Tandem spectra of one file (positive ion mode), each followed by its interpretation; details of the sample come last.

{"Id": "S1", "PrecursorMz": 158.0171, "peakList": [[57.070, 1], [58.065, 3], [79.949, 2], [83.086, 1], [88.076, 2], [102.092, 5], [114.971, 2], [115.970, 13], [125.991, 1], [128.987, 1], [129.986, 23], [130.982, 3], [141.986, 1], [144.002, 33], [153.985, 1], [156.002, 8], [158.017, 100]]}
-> Reads as metal adduct ion. Observed at 4.9 min.

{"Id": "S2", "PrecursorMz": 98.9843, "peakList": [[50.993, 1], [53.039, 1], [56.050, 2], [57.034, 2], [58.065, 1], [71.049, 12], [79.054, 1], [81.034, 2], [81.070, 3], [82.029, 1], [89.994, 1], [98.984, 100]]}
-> No formula scored well. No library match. Observed at 5.0 min.

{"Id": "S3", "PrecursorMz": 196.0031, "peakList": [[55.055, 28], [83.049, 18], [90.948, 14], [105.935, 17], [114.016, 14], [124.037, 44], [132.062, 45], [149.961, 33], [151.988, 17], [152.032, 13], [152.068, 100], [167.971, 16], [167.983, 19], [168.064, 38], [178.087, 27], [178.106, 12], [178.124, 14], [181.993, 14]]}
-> Reads as iron adduct ion (FeC4H12O5+). A better scan would help confirm this. Observed at 5.0 min.

{"Id": "S4", "PrecursorMz": 73.0650, "peakList": [[53.039, 4], [55.055, 100, "C4H7+"], [58.042, 4], [73.065, 53, "C4H9O+ (precursor)"]]}
-> C4H9O+; most likely C4H8O as [M+H]+. No structure assigned. Class: Organooxygen compounds. Observed at 5.0 min.
Ranked candidates for C4H8O [M+H]+: 47% Butanone, CCC(C)=O; 11% 2-methylpropanal, CC(C)C=O; 42% something else

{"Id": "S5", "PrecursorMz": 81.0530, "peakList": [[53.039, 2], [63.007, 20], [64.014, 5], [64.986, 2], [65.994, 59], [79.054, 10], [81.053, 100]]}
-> Tentative composition C5H6N+. What was isolated is the M+1 isotope of that ion. Observed at 5.0 min.

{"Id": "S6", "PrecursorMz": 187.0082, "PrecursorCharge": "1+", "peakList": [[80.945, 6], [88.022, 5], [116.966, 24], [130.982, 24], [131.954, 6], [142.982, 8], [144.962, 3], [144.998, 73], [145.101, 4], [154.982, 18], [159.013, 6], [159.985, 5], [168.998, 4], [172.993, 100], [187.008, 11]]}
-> Precursor loses CH4O to 154.982, C2H2O to 144.998. No formula scored well. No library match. Observed at 5.0 min.

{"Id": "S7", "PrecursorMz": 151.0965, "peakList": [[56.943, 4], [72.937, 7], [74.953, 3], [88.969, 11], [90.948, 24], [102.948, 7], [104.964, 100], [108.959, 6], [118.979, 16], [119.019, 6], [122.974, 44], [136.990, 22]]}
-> C6H15O4+; most likely C6H14O4 as [M+H]+. No structure assigned. Some main peaks are unassigned, so the spectrum may be mixed. Observed at 5.0 min.

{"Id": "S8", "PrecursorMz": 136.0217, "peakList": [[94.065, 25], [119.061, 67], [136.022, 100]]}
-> Tentative composition C7H6NS+. Observed at 5.0 min.

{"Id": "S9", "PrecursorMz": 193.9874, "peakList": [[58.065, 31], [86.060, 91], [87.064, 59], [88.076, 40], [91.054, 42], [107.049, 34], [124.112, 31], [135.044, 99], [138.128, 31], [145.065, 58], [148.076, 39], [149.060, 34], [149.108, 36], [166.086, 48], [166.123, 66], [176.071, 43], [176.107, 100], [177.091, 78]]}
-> No formula scored well. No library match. Observed at 5.0 min.

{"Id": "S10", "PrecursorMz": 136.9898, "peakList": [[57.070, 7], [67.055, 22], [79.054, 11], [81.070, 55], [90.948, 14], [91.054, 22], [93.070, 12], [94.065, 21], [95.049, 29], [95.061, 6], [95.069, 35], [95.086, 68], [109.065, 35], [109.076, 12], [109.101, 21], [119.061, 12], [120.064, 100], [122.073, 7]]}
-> Reads as iron adduct ion (FeC2H9O3+). A better scan would help confirm this. Observed at 5.1 min.

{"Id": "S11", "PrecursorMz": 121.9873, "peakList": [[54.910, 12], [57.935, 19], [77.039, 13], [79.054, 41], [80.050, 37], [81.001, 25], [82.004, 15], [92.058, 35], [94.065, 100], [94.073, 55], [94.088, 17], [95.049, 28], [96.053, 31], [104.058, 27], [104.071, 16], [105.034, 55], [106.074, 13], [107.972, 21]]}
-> No formula scored well. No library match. Observed at 5.1 min.

{"Id": "S12", "PrecursorMz": 121.0649, "peakList": [[53.039, 4, "C4H5+"], [62.990, 11], [65.039, 5, "C5H5+"], [78.985, 5], [79.054, 9, "C6H7+"], [81.001, 64], [84.960, 6], [91.054, 22, "C7H7+"], [93.070, 50, "C7H9+"], [95.049, 22, "C6H7O+"], [97.008, 6], [103.054, 23, "C8H7+"], [104.948, 9], [105.045, 6], [105.070, 10], [106.964, 4], [111.023, 8], [121.065, 100, "C8H9O+ (precursor)"]]}
-> Ion formula C8H9O+; adduct and structure open. Observed at 5.1 min.

{"Id": "S13", "PrecursorMz": 79.0214, "peakList": [[61.011, 22, "C2H5S+"], [62.019, 5], [62.990, 2], [63.998, 64], [79.021, 100, "C2H7OS+ (precursor)"]]}
-> Best structure, with high confidence: Dimethyl sulfoxide, C[S+](C)[O-] (C2H6OS, [M+H]+). Observed at 5.1 min.
Ranked candidates for C2H6OS [M+H]+: 90% Dimethyl sulfoxide, C[S+](C)[O-]; 10% something else

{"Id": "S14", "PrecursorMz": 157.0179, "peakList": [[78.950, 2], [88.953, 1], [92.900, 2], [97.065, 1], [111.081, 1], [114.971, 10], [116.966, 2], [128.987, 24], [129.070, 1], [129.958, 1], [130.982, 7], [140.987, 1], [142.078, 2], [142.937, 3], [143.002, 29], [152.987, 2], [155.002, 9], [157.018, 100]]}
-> Precursor loses C2H4 to 128.987, C3H6 to 114.971. No formula scored well. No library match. Observed at 5.1 min.

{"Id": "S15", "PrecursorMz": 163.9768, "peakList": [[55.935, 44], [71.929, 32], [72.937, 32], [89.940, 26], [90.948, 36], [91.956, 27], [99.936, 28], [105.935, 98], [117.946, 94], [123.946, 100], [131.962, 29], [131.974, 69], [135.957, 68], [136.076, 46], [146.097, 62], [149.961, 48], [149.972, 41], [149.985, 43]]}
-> Reads as inorganic or metal-containing ion. Observed at 5.1 min.

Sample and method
MS platform: Q Exactive HF
Material: river surface water
Method: LC-HRMS Q Exactive HF, positive mode
Setting: river, Luxembourg monitoring
Extract: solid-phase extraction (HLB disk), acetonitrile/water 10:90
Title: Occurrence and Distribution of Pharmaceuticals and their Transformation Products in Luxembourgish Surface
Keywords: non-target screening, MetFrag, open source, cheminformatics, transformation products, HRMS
